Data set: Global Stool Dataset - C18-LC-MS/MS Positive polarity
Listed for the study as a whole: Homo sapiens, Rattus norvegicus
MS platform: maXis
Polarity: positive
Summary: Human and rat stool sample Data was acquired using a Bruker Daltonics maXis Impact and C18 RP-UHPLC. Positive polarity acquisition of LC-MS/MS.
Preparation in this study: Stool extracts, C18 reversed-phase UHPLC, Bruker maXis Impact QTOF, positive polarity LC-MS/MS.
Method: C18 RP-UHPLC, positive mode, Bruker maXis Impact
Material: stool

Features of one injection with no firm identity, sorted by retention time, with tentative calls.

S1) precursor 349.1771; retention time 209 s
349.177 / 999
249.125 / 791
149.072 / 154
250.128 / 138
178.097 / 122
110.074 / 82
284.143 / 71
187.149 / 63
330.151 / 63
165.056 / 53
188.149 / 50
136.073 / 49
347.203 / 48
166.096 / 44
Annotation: Ion C18H25N2O5+, likely [M+H]+ of C18H24N2O5; structure open. A better scan would help confirm this.
Peak formulas, by exact mass: 149.072 = C8H9N2O+; 187.149 = C14H19+; 249.125 = C13H17N2O3+; 349.177 = C18H25N2O5+ (precursor)

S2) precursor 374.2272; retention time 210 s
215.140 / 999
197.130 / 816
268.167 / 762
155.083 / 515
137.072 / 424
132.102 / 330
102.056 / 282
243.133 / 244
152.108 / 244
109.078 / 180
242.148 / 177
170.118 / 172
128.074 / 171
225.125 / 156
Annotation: Ion C17H32N3O6+, likely [M+H]+ of C17H31N3O6; structure open.
Peak formulas, by exact mass: 102.056 = C4H8NO2+; 132.102 = C6H14NO2+; 137.072 = C7H9N2O+; 170.118 = C9H16NO2+; 197.130 = C10H17N2O2+; 215.140 = C10H19N2O3+; 242.148 = C11H20N3O3+; 243.133 = C11H19N2O4+

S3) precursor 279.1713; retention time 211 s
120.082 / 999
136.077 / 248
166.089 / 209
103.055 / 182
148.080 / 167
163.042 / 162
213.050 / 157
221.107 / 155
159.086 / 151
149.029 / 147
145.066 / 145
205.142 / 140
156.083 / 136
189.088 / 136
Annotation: The ion is C15H23N2O3+. A better scan would help confirm this. Some main peaks are unassigned, so the spectrum may be mixed.

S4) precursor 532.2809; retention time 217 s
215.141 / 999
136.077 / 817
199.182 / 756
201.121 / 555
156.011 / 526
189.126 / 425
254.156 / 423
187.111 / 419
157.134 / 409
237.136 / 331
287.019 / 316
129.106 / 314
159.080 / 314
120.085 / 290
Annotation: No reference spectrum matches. Formula: undetermined. By mass alone: 157.134 C8H17N2O+.

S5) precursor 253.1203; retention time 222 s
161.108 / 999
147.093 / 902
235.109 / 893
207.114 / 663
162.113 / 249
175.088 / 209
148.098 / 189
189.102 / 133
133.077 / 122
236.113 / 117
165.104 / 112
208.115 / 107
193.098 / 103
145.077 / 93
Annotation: Tentative composition C12H17N2O4+. This ion alone may not settle the call.

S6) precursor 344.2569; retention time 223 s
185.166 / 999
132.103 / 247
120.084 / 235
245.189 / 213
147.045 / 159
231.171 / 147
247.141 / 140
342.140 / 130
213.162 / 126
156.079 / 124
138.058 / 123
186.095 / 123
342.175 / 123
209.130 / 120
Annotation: Tentative composition C17H34N3O4+. A better scan would help confirm this.
Peak formulas, by exact mass: 132.103 = C6H14NO2+; 185.166 = C10H21N2O+; 213.162 = C16H21+; 231.171 = C11H23N2O3+
Chance of each structure for C17H33N3O4 [M+H]+: 14% Val-Ile-Ile, CCC(C)C(NC(=O)C(NC(=O)C(N)C(C)C)C(C)CC)C(=O)O; 9% Val-Ile-Leu, CCC(C)C(NC(=O)C(N)C(C)C)C(=O)NC(CC(C)C)C(=O)O; 4% Val-Leu-Ile, CCC(C)C(NC(=O)C(CC(C)C)NC(=O)C(N)C(C)C)C(=O)O; 4% Ile-Val-Leu, CCC(C)C(N)C(=O)NC(C(=O)NC(CC(C)C)C(=O)O)C(C)C; 3% Leu-Val-Ile, CCC(C)C(NC(=O)C(NC(=O)C(N)CC(C)C)C(C)C)C(=O)O; 66% something else

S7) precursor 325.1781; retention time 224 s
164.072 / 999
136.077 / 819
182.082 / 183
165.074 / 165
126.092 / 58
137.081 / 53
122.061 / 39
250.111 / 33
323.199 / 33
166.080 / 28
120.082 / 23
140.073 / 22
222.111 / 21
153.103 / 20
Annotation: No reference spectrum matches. Formula: undetermined. By mass alone: 136.077 C8H10NO+, 126.092 C7H12NO+. Commonly read as 136.077 (tyrosine immonium), though other structures fit.

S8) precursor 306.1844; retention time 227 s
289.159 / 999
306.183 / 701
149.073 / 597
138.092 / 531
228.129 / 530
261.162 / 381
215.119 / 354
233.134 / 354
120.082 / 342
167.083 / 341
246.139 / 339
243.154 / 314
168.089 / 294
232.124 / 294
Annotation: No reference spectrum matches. Formula: undetermined. Mass differences fit NH3 to 289.159, CH3NO to 261.162.

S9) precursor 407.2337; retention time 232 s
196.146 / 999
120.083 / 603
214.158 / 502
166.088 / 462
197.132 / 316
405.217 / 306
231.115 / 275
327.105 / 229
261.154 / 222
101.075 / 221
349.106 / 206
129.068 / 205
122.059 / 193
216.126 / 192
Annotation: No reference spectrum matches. Formula: undetermined.

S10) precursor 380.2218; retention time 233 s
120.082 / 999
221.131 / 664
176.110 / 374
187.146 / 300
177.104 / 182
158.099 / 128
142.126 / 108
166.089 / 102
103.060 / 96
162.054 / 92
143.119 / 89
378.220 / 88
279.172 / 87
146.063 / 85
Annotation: Tentative composition C24H30NO3+. Some main peaks are unassigned, so the spectrum may be mixed.

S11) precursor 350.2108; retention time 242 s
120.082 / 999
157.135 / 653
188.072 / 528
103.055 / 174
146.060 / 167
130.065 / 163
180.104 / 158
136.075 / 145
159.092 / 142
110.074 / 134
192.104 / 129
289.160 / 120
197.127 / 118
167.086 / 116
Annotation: Tentative composition C23H28NO2+.

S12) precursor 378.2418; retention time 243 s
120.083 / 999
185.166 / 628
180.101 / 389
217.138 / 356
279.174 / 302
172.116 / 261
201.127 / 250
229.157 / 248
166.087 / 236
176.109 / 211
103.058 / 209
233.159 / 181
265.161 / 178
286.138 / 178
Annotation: Tentative composition C20H32N3O4+. A better scan would help confirm this. Some main peaks are unassigned, so the spectrum may be mixed.

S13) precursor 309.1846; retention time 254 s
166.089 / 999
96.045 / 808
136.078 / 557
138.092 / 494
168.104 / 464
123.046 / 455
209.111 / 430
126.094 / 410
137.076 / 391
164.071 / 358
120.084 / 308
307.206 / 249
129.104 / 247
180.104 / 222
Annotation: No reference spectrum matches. Ranked ion formulas (unconfirmed): C13H29N2O4S+ (60% of fragment height). By mass alone: 96.045 C5H6NO+.

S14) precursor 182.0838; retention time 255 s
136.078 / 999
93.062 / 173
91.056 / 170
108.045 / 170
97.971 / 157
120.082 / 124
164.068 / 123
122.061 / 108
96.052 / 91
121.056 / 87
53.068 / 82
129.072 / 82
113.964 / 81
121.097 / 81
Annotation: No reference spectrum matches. Formula: undetermined. Mass differences fit CH2O2 to 136.078. By mass alone: 108.045 C6H6NO+.

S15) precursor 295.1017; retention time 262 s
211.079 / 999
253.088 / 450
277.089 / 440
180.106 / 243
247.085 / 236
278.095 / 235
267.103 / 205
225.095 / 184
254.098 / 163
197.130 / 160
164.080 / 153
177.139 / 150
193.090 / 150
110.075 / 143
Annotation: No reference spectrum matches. Formula: undetermined.
